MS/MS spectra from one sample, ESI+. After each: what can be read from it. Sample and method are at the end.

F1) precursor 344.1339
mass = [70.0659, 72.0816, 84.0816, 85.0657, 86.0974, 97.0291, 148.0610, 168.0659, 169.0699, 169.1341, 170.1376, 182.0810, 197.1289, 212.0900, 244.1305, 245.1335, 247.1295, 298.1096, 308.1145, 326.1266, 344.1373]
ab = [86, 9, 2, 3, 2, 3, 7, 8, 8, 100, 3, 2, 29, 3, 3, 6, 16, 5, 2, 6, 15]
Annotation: Best ion formula, uncertain: C15H22NO8+. This scan alone may not settle the call. Some main peaks are unassigned, so the spectrum may be mixed. RT = 304 s

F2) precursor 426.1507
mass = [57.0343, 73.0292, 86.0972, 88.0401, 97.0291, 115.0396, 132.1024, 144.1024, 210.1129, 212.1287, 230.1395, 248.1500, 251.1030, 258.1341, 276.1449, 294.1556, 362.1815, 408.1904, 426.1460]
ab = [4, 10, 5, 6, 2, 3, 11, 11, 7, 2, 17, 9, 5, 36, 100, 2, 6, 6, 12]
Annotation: Ranked ion formulas (unconfirmed): C18H24N3O9+ 0.75. If right, neutral C18H23N3O9, [M+H]+. Assuming C18H24N3O9+: peaks explained: 258.1341 C12H20NO5+, 251.1030 C12H15N2O4+, 230.1395 C11H20NO4+, 210.1129 C11H16NO3+, 144.1024 C7H14NO2+, 132.1024 C6H14NO2+, 88.0401 C3H6NO2+, 86.0972 C5H12N+, 73.0292 C3H5O2+. RT = 304 s

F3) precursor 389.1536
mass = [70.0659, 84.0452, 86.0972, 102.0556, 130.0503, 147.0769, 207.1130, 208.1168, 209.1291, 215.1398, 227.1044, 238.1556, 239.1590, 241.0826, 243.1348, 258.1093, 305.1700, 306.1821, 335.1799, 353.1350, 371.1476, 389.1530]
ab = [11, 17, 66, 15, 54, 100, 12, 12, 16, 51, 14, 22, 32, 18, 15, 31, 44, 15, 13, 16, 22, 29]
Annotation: Precursor loses 2 H2O to 353.1350. By mass alone: 147.0769 C5H11N2O3+, 130.0503 C5H8NO3+, 102.0556 C4H8NO2+, 86.0972 C5H12N+, 84.0452 C4H6NO+, 70.0659 C4H8N+. RT = 305 s

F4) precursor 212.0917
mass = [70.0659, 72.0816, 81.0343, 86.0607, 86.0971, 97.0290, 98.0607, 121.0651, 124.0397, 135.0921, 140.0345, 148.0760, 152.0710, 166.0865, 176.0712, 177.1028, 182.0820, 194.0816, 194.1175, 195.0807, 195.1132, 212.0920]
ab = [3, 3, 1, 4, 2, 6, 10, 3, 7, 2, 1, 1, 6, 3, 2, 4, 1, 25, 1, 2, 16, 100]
assignment = ["C4H8N+", "C4H10N+", "C5H5O+", "C4H8NO+", "", "C5H5O2+", "C5H8NO+", "C8H9O+ loss of C2H5NO3", "C6H6NO2+ loss of C4H8O2", "", "C6H6NO3+ loss of C4H8O", "C9H10NO+ loss of CH2O2 + H2O", "C8H10NO2+ loss of C2H4O2", "C9H12NO2+ loss of CH2O2", "C10H10NO2+ loss of 2 H2O", "", "C9H12NO3+ loss of CH2O", "C10H12NO3+ loss of H2O", "", "", "", "C10H14NO4+ (precursor)"]
Annotation: Likely formula C10H13NO4 ([M+H]+, ion C10H14NO4+). Estimated probability 0.86. RT = 306 s

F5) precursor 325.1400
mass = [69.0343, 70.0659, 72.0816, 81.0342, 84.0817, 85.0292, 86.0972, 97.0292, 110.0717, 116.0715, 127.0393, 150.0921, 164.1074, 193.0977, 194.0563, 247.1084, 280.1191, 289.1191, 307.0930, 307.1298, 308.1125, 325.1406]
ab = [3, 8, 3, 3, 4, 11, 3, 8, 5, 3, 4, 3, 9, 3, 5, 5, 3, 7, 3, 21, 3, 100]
assignment = ["C4H5O+", "C4H8N+", "C4H10N+", "C5H5O+", "C5H10N+", "C4H5O2+", "C5H12N+", "C5H5O2+", "", "C5H10NO2+", "C6H7O3+", "C9H12NO+", "C10H14NO+", "C10H13N2O2+", "", "C13H15N2O3+ loss of C2H6O3", "C14H18NO5+ loss of CH3NO", "C15H17N2O4+ loss of 2 H2O", "", "C15H19N2O5+ loss of H2O", "", "C15H21N2O6+ (precursor)"]
Annotation: Best ion formula, uncertain: C15H21N2O6+. Estimated probability 0.52. RT = 304 s

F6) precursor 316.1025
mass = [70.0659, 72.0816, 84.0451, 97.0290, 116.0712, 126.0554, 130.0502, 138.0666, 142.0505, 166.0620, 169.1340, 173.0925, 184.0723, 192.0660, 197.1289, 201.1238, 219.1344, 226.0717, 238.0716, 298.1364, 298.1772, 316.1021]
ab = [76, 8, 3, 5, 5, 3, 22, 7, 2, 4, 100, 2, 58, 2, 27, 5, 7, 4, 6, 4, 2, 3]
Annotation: By mass alone: 138.0666 C6H8N3O+, 130.0502 C5H8NO3+, 97.0290 C5H5O2+, 72.0816 C4H10N+, 70.0659 C4H8N+. RT = 305 s

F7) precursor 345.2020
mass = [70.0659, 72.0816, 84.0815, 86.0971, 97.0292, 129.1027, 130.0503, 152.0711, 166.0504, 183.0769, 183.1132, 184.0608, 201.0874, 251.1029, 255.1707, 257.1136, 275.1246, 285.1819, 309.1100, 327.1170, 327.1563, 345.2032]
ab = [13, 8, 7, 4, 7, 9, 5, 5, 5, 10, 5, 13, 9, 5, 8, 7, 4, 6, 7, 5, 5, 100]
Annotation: Precursor loses C2H4O2 to 285.1819. By mass alone: 152.0711 C8H10NO2+, 130.0503 C5H8NO3+, 129.1027 C6H13N2O+, 97.0292 C5H5O2+, 86.0971 C5H12N+, 84.0815 C5H10N+, 72.0816 C4H10N+, 70.0659 C4H8N+. RT = 306 s

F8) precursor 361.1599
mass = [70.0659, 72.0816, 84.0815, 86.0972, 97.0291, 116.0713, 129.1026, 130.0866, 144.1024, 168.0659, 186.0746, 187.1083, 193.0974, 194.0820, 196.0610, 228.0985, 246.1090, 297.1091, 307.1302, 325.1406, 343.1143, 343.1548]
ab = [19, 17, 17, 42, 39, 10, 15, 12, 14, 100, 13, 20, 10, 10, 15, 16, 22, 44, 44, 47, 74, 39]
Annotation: Precursor loses 2 H2O to 325.1406, 3 H2O to 307.1302. By mass alone: 168.0659 C8H10NO3+, 144.1024 C7H14NO2+, 130.0866 C6H12NO2+, 129.1026 C6H13N2O+, 116.0713 C5H10NO2+, 97.0291 C5H5O2+, 86.0972 C5H12N+, 84.0815 C5H10N+, 72.0816 C4H10N+, 70.0659 C4H8N+. RT = 305 s

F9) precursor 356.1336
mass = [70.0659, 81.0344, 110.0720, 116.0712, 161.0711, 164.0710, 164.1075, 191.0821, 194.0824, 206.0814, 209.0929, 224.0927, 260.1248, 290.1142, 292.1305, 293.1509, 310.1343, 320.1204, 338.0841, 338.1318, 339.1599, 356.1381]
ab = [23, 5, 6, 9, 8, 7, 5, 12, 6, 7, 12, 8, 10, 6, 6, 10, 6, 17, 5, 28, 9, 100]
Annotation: Precursor loses C5H8O4 to 224.0927, C6H10O5 to 194.0824. By mass alone: 164.1075 C10H14NO+, 116.0712 C5H10NO2+, 110.0720 C5H8N3+, 81.0344 C5H5O+, 70.0659 C4H8N+. RT = 304 s

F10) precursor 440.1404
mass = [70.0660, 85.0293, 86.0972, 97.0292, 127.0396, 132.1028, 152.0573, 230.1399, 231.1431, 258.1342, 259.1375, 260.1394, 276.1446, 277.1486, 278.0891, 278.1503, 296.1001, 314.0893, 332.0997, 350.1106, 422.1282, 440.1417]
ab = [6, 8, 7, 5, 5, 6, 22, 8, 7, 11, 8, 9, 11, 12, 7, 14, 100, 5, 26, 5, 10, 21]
assignment = ["C4H8N+", "C4H5O2+", "C5H12N+", "C5H5O2+", "C6H7O3+", "C6H14NO2+", "C5H6N5O+", "", "", "", "", "", "", "", "C11H12N5O4+", "C14H20N3O3+", "C11H14N5O5+", "", "", "C14H16N5O6+ loss of C3H6O3", "", "C17H22N5O9+ (precursor)"]
Annotation: Best ion formula, uncertain: C17H22N5O9+. Estimated probability 0.75. RT = 305 s

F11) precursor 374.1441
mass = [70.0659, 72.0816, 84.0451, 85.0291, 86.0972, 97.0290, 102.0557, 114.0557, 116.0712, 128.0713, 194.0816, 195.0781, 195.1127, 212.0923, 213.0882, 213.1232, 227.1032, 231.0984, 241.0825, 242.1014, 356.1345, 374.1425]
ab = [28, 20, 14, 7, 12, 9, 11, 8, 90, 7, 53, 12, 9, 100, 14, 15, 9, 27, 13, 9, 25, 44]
assignment = ["C4H8N+", "C4H10N+", "C4H6NO+", "C4H5O2+", "C5H12N+", "C5H5O2+", "C4H8NO2+", "C5H8NO2+", "C5H10NO2+", "C6H10NO2+", "C10H12NO3+", "", "", "C10H14NO4+", "", "", "", "", "", "", "C16H22NO8+ loss of H2O", "C16H24NO9+ (precursor)"]
Annotation: Likely formula C16H23NO9 ([M+H]+, ion C16H24NO9+). Estimated probability 0.86. RT = 306 s

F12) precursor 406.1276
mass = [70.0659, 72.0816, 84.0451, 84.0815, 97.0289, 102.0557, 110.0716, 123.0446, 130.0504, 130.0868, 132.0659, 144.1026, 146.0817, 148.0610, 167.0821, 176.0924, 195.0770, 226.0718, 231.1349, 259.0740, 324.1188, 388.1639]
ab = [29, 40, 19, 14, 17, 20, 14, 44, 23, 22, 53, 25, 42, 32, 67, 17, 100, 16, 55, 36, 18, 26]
assignment = ["C4H8N+", "C4H10N+", "C4H6NO+", "C5H10N+", "C5H5O2+", "C4H8NO2+", "C5H8N3+", "C7H7O2+", "C5H8NO3+", "C6H12NO2+", "C5H10NO3+", "C7H14NO2+", "C6H12NO3+", "C5H10NO4+", "C8H11N2O2+", "C7H14NO4+", "C9H11N2O3+", "C10H12NO5+", "C10H19N2O4+", "", "", ""]
Annotation: Likely formula C15H23N3O8S ([M+H]+, ion C15H24N3O8S+). Estimated probability 0.74. RT = 306 s

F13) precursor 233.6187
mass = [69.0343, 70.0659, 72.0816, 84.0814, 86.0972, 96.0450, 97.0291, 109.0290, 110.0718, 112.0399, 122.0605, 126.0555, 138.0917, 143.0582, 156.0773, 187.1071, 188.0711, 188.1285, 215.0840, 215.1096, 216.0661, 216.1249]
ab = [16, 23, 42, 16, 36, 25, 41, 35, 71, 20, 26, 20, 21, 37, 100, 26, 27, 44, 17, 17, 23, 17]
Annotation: Unassigned. RT = 305 s

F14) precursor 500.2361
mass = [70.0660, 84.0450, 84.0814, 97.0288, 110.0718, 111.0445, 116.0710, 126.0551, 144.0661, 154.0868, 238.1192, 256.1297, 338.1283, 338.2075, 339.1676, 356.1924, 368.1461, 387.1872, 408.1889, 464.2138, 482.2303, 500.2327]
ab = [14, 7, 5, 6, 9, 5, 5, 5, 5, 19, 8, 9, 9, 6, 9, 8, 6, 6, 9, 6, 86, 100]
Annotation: By mass alone: 154.0868 C8H12NO2+, 144.0661 C6H10NO3+, 126.0551 C6H8NO2+, 116.0710 C5H10NO2+, 111.0445 C6H7O2+, 110.0718 C5H8N3+, 97.0288 C5H5O2+, 84.0814 C5H10N+, 84.0450 C4H6NO+. RT = 305 s

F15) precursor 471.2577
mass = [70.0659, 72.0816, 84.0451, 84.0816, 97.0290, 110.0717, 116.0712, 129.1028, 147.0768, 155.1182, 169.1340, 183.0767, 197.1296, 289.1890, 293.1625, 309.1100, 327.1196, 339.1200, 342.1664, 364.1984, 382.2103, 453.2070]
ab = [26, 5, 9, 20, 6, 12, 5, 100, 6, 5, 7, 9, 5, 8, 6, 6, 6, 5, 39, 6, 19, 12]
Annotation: By mass alone: 169.1340 C9H17N2O+, 155.1182 C8H15N2O+, 147.0768 C5H11N2O3+, 129.1028 C6H13N2O+, 116.0712 C5H10NO2+, 110.0717 C5H8N3+, 97.0290 C5H5O2+, 84.0816 C5H10N+, 84.0451 C4H6NO+, 72.0816 C4H10N+, 70.0659 C4H8N+. RT = 305 s

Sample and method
Source given for the study: cereal vinegar sediment (food)
Instrument: Q Exactive HF-X
Material: cereal vinegar sediment
Method: positive mode, HSS T3, Q Exactive HF-X
Extract: 80% methanol
Data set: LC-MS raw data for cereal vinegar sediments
